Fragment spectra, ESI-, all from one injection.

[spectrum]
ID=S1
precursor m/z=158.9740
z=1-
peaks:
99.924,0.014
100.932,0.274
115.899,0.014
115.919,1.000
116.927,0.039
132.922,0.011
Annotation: Likely inorganic or metal-containing ion. Confidence 0.80. Observed at 368 s. CE 30.

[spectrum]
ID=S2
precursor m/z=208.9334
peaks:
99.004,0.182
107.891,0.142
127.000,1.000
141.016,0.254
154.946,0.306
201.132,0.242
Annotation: Likely inorganic or metal-containing ion. This scan alone may not settle the call. Confidence 0.78. Observed at 372 s. CE 30.

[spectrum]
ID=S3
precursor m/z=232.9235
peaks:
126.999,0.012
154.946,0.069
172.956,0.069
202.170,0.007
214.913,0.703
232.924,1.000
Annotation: Likely inorganic or metal-containing ion. Confidence 0.80. Observed at 369 s. CE 30.

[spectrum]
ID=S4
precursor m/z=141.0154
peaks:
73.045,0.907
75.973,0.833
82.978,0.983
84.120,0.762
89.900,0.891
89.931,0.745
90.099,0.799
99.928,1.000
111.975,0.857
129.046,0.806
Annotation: Likely inorganic or metal-containing ion. Confidence 0.65. Observed at 373 s. CE 30.

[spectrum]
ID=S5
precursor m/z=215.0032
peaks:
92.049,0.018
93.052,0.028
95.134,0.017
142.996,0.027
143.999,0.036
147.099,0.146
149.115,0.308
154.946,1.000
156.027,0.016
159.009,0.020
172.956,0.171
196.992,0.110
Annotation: No formula scored well. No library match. The spectrum may be mixed. Observed at 369 s. CE 30.

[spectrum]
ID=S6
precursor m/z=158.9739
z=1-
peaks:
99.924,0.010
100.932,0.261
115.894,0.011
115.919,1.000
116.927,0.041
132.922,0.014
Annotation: Likely inorganic or metal-containing ion. Confidence 0.80. Observed at 366 s. CE 30.

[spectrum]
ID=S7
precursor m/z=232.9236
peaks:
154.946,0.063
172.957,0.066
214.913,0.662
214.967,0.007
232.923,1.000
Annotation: Likely inorganic or metal-containing ion. Confidence 0.80. Observed at 366 s. CE 30.

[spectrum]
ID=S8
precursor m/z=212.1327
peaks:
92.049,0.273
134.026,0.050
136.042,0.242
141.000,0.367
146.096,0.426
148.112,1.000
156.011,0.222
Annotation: No formula scored well. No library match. The spectrum may be mixed. Observed at 365 s. CE 30.

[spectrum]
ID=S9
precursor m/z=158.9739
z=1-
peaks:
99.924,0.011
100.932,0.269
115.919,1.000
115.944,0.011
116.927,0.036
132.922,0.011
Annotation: Likely inorganic or metal-containing ion. Confidence 0.80. Observed at 370 s. CE 30.

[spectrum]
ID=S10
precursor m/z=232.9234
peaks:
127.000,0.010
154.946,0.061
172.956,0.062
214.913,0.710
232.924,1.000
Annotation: Likely inorganic or metal-containing ion. Confidence 0.80. Observed at 371 s. CE 30.

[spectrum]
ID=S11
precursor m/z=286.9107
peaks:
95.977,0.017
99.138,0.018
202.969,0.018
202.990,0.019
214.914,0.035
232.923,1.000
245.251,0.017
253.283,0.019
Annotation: Likely inorganic or metal-containing ion. This scan alone may not settle the call. Confidence 0.78. Observed at 367 s. CE 30.

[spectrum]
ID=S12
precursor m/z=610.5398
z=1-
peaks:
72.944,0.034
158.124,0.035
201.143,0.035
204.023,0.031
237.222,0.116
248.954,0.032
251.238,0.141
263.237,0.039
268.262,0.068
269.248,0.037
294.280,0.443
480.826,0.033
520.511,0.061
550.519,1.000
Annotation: Tentatively the lipid Cer 35:1;O2 (C35H69NO3, [M+CH3COO]-). Confidence 0.59. Observed at 366 s. CE 30.
Peak formulas, by exact mass: 237.222 C16H29O-; 268.262 C17H34NO-; 550.519 C35H68NO3- loss of C2H4O2

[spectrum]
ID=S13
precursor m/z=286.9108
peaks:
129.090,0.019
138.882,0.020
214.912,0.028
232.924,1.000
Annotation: Likely inorganic or metal-containing ion. Confidence 0.65. Observed at 371 s. CE 30.

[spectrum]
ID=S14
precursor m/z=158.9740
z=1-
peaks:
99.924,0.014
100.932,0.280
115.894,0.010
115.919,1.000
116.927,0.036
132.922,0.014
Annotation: Likely inorganic or metal-containing ion. Confidence 0.80. Observed at 373 s. CE 30.

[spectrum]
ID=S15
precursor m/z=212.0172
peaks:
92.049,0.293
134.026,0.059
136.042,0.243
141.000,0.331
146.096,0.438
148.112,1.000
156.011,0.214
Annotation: No formula scored well. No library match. The spectrum may be mixed. Observed at 370 s. CE 30.

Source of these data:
MS platform: Thermo Q Exactive Plus Orbitrap
Sample: method: CSH, negative mode; run type: pooled QC; material: Jejunum
Data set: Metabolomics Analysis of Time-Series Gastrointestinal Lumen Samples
